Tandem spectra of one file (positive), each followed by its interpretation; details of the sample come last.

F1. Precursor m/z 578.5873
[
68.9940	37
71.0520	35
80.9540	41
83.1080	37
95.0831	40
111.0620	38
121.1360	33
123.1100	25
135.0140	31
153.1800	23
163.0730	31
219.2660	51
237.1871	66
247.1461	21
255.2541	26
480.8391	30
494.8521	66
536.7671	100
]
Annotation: Best ion formula, uncertain: C38H76NO2+. Some main peaks are unassigned, so the spectrum may be mixed. Elutes at 39.7 min.

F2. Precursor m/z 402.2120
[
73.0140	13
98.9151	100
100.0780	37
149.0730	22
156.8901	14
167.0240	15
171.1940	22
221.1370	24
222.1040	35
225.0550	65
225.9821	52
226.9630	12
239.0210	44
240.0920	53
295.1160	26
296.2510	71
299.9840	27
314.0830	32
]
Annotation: Reads as siloxane background ion. This scan alone may not settle the call. Elutes at 39.7 min.

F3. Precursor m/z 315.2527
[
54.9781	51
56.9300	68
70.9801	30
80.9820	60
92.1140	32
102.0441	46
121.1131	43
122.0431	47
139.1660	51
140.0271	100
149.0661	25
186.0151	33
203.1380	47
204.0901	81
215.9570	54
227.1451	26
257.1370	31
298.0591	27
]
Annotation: The ion is C18H35O4+. This scan alone may not settle the call. Some main peaks are unassigned, so the spectrum may be mixed. Elutes at 39.7 min.

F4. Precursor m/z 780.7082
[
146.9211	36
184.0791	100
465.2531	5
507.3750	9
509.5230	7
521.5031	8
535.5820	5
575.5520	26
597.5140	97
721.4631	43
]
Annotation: Best ion formula, uncertain: C48H94NO6+. This scan alone may not settle the call. Some main peaks are unassigned, so the spectrum may be mixed. Elutes at 39.7 min.

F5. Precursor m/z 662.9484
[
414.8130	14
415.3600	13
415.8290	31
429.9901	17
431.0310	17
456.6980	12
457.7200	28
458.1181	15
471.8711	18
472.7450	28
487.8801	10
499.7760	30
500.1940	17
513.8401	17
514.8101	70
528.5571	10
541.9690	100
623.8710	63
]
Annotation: Reads as inorganic or metal-containing ion. Elutes at 39.7 min.

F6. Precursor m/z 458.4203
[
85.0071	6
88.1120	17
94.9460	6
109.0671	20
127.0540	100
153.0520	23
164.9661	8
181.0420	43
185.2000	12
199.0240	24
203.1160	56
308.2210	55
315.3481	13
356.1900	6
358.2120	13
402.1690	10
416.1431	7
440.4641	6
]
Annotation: Formula: undetermined. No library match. Elutes at 39.8 min.

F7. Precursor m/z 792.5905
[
81.0410	8
83.0370	5
121.0990	5
184.0860	100
264.1400	5
285.1700	6
314.2130	14
315.2450	14
493.4180	15
495.3810	18
519.4291	27
521.5850	23
547.3260	14
549.4670	5 C38H61O2+
551.6721	4
575.5771	8
577.7370	6
775.4740	6
]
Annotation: Tentatively the lipid PC 38:4 (C46H84NO8P, [M+H-H2O]+). This scan alone may not settle the call. Elutes at 39.8 min.

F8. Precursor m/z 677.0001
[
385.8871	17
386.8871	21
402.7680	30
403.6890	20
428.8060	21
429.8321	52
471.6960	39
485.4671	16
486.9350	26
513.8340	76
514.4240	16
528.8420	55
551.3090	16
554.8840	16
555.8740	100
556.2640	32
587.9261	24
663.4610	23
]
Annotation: Reads as inorganic or metal-containing ion. Elutes at 39.8 min.

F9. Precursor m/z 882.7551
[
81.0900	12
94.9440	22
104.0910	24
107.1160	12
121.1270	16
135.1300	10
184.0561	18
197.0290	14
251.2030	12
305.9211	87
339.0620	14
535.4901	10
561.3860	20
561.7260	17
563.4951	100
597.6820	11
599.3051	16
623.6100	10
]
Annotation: Best ion formula, uncertain: C56H100NO6+. Elutes at 39.8 min.

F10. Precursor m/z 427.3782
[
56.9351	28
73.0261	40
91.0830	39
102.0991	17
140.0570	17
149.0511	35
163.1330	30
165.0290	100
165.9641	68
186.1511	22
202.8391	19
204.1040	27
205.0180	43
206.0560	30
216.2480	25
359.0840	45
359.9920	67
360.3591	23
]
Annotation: The ion is C26H51O4+. This scan alone may not settle the call. Some main peaks are unassigned, so the spectrum may be mixed. Elutes at 39.8 min.

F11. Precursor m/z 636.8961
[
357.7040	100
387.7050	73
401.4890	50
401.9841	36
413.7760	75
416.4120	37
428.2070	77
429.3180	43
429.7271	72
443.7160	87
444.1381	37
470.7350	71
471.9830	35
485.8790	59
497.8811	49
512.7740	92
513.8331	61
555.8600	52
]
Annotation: Reads as inorganic or metal-containing ion. Elutes at 39.8 min.

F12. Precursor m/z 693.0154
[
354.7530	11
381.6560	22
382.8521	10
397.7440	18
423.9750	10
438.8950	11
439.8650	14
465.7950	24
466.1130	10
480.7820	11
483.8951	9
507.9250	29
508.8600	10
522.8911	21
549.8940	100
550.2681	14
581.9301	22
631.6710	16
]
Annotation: Reads as inorganic or metal-containing ion. Elutes at 39.8 min.

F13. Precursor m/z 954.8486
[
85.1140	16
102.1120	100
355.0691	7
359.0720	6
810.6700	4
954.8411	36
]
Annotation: Best ion formula, uncertain: C61H112NO6+. Some main peaks are unassigned, so the spectrum may be mixed. Elutes at 39.8 min.

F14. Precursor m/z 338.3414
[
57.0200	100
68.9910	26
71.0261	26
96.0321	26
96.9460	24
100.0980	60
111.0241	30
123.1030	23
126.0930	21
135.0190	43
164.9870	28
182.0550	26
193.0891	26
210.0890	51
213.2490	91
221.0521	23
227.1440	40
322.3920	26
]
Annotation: Best ion formula, uncertain: C22H44NO+. Some main peaks are unassigned, so the spectrum may be mixed. Elutes at 39.8 min.

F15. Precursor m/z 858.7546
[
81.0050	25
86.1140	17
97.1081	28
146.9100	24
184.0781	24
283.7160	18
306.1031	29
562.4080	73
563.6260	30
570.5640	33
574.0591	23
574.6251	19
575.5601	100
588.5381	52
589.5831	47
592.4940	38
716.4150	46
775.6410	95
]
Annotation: The ion is C54H100NO6+. Elutes at 39.8 min.

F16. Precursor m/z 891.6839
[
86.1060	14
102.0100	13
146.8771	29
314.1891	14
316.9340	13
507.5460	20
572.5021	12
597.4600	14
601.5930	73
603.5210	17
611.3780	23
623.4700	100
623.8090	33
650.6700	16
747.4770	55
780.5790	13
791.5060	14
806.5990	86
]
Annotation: Best ion formula, uncertain: C55H96KO6+. This ion alone may not settle the call. Elutes at 39.8 min.

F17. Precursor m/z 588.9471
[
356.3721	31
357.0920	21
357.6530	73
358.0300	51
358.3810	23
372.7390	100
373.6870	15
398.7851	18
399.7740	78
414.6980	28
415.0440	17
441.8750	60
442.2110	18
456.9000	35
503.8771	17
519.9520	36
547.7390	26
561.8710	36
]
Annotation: Reads as inorganic or metal-containing ion. Elutes at 39.8 min.

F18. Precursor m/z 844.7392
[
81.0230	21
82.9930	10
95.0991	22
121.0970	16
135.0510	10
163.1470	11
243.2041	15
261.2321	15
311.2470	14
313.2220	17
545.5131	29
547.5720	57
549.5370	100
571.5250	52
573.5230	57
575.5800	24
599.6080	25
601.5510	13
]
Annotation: Best ion formula, uncertain: C53H98NO6+. Elutes at 39.8 min.

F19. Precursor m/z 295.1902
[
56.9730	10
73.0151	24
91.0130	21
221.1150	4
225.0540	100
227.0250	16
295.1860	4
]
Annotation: Best ion formula, uncertain: C17H27O4+. This ion alone may not settle the call. Some main peaks are unassigned, so the spectrum may be mixed. Elutes at 39.8 min.

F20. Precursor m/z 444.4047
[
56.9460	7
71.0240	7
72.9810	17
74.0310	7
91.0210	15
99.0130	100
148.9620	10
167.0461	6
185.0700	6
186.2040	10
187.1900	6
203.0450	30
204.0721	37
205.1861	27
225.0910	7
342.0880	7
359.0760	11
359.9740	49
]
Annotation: The ion is C26H54NO4+. This scan alone may not settle the call. Some main peaks are unassigned, so the spectrum may be mixed. Elutes at 39.8 min.

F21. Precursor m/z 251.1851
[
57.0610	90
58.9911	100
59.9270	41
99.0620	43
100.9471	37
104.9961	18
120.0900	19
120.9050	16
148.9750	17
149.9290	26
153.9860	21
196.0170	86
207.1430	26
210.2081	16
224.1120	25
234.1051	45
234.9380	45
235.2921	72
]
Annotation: Formula: undetermined. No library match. Elutes at 39.8 min.

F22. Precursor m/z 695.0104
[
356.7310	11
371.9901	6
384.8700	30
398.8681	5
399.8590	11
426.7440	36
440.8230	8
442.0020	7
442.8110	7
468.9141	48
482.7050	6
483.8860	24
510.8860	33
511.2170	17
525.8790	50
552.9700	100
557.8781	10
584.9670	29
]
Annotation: Reads as inorganic or metal-containing ion. Elutes at 39.8 min.

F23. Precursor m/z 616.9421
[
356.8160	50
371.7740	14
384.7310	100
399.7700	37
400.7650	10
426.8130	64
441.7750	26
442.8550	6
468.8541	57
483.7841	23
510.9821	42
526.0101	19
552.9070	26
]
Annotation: Reads as inorganic or metal-containing ion. Elutes at 39.8 min.

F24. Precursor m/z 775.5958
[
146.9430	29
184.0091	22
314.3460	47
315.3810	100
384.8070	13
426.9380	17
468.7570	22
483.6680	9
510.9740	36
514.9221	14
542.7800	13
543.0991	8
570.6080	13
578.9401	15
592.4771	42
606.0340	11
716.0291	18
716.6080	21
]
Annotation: Best ion formula, uncertain: C42H84N2O8P+. Some main peaks are unassigned, so the spectrum may be mixed. Elutes at 39.8 min.

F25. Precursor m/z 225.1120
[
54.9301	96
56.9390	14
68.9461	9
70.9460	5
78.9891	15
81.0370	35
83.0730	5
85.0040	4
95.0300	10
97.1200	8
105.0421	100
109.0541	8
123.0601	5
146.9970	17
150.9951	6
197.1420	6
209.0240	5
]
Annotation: The ion is C12H17O4+. This scan alone may not settle the call. Elutes at 39.8 min.

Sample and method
Sample origin: Homo sapiens
Acquired on: Orbitrap Eclipse
Method: MS/MS in quadrupole linear ion trap
Material: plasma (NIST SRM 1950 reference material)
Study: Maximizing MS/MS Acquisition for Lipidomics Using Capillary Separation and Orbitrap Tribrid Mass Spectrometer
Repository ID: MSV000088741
